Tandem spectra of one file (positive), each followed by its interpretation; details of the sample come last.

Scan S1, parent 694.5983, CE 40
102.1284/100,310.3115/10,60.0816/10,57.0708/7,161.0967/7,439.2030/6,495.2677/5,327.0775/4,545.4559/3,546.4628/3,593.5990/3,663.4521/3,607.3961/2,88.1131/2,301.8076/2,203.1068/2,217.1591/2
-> Small ions: 161.0967 C11H13O+, 102.1284 C6H16N+. The spectrum may be mixed. Observed at 439 s.

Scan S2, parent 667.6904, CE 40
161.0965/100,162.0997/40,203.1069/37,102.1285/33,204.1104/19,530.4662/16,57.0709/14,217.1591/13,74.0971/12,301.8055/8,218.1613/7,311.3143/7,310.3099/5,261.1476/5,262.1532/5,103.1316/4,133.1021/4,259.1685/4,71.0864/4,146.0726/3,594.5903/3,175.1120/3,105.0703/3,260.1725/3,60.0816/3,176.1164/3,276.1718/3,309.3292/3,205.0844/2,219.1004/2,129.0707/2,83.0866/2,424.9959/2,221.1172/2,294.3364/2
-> Small ions: 102.1285 C6H16N+, 74.0971 C4H12N+. The spectrum may be mixed. Observed at 441 s.

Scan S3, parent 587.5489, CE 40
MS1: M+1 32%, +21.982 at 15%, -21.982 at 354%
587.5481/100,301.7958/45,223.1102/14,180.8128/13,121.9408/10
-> Reads as inorganic or metal-containing ion. Observed at 445 s.

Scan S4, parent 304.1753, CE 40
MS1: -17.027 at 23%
113.0603/100 C6H9O2+ (*CCOC(=O)C(=C)C),69.0344/12 C4H5O+ (*C(=O)C(=C)C),91.0550/6 C7H7+,301.7939/5,152.1524/3,58.0660/3,111.0096/3
-> Likely C=C(C)C(=O)OCCOCCOCCOC(=O)C(=C)C (C14H22O6, [M+NH4]+). Class: Carboxylic acids and derivatives. Observed at 455 s.
Candidates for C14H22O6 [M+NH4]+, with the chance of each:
- C=C(C)C(=O)OCCOCCOCCOC(=O)C(=C)C 0.75
- other 0.25

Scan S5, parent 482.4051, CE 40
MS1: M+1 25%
283.1750/100,89.0605/97,133.0863/65,301.8136/27,177.1122/20,88.1127/14,239.1500/14 C10H23O6+,113.0601/13 C6H9O2+,57.9072/11,81.9736/11,62.9825/10
-> Ion C25H56NO7+, likely [M+NH4]+ of C25H52O7; structure open. Class: Organooxygen compounds. A better scan would help confirm this. Observed at 462 s.
Candidates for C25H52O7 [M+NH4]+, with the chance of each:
- CCCCCCCCCCCCCOCCOCCOCCOCCOCCOCCO 0.45
- other 0.55

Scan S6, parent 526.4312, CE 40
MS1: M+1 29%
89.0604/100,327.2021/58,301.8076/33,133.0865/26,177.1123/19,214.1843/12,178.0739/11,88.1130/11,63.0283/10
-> Ion C27H60NO8+, likely [M+NH4]+ of C27H56O8; structure open. Class: Organooxygen compounds. Observed at 465 s.
Candidates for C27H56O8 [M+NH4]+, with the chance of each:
- CCCCCCCCCCCCCOCCOCCOCCOCCOCCOCCOCCO 0.26
- CCCCCCCCCCCC(C)OCCOCCOCCOCCOCCOCCOCCO (in silico) 0.06
- other 0.68

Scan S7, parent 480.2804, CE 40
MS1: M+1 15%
113.0602/100 C6H9O2+,69.0344/8 C4H5O+,301.7893/5,378.8565/4,159.1711/4,199.9622/3,149.1863/3
-> [M+NH4]+ of C22H38O10; best candidate, uncertain: C=C(C)C(=O)OCCOCCOCCOCCOCCOCCOCCOC(=O)C(=C)C. Class: Carboxylic acids and derivatives. Observed at 465 s.
Candidates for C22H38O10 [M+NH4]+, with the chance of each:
- C=C(C)C(=O)OCCOCCOCCOCCOCCOCCOCCOC(=O)C(=C)C 0.55
- other 0.45

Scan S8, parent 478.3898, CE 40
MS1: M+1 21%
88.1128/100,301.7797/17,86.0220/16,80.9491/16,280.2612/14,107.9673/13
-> Small ions: 88.1128 C5H14N+. Formula candidates: C29H52NO4+ 0.24. Observed at 469 s.

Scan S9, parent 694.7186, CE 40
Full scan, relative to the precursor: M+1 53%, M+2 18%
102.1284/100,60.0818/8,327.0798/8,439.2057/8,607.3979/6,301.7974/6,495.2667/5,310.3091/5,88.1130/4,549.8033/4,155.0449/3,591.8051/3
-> Small ions: 102.1284 C6H16N+. Formula candidates: C44H92N3O2+ 0.11. Observed at 470 s.

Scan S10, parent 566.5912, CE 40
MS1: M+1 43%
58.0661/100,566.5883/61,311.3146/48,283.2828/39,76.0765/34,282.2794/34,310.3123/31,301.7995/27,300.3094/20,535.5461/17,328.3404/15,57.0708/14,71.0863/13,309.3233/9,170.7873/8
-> Small ions: 76.0765 C3H10NO+, 71.0863 C5H11+. Observed at 474 s.

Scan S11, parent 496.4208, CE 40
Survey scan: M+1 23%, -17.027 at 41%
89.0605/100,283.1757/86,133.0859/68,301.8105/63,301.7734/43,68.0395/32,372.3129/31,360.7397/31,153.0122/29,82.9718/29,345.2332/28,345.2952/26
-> Ion formula probably C26H58NO7+. Much of the strong signal is not assigned to this ion. Observed at 474 s.

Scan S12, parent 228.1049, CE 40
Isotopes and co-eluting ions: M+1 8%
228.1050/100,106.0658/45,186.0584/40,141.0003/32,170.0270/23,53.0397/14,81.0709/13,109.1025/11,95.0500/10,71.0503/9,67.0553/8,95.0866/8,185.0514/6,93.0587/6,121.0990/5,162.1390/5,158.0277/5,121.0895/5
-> Reads as metal adduct ion. Observed at 479 s.

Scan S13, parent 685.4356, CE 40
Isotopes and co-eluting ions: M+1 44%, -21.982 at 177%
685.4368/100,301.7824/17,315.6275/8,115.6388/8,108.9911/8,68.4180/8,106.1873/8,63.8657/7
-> The ion is C42H63NaO4P+. This ion alone may not settle the call. Observed at 489 s.

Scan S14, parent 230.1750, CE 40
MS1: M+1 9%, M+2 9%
170.1178/100 C9H16NO2+ (loss of C3H8O),97.1021/20 C7H13+ (loss of C5H11NO3),125.0968/18 C8H13O+ (loss of C4H11NO2),107.0864/16 C8H11+ (loss of C4H13NO3),58.0662/14 C3H8N+ (loss of C9H16O3),153.0917/12 C9H13O2+ (loss of C3H11NO),135.0813/11 C9H11O+ (loss of C3H13NO2),142.1237/10 C8H16NO+ (loss of C4H8O2),55.0554/10 C4H7+ (loss of C8H17NO3),83.0864/10 C6H11+ (loss of C6H13NO3),124.1133/8 C8H14N+ (loss of C4H10O3),67.0553/7 C5H7+ (loss of C7H17NO3),79.0552/6 C6H7+ (loss of C6H17NO3),152.1080/6 C9H14NO+ (loss of C3H10O2),86.0608/5 C4H8NO+ (loss of C8H16O2),53.0395/4 C4H5+ (loss of C8H19NO3)
-> Ion C12H24NO3+, likely [M+H]+ of C12H23NO3; structure open. Class: Fatty Acyls. Observed at 492 s.

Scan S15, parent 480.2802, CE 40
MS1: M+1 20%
113.0603/100 C6H9O2+,301.7912/18,69.0346/10 C4H5O+,88.1132/4
-> [M+NH4]+ of C22H38O10; best candidate, uncertain: C=C(C)C(=O)OCCOCCOCCOCCOCCOCCOCCOC(=O)C(=C)C. Class: Carboxylic acids and derivatives. Observed at 496 s.
Candidates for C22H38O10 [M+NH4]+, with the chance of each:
- C=C(C)C(=O)OCCOCCOCCOCCOCCOCCOCCOC(=O)C(=C)C 0.55
- other 0.45

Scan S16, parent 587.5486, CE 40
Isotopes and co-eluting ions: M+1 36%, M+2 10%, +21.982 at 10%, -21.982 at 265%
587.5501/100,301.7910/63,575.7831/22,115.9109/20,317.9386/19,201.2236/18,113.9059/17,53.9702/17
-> Reads as inorganic or metal-containing ion. Observed at 497 s.

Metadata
Instrument: Thermo Q Exactive HF hybrid Orbitrap
This injection: run type: blank
Title: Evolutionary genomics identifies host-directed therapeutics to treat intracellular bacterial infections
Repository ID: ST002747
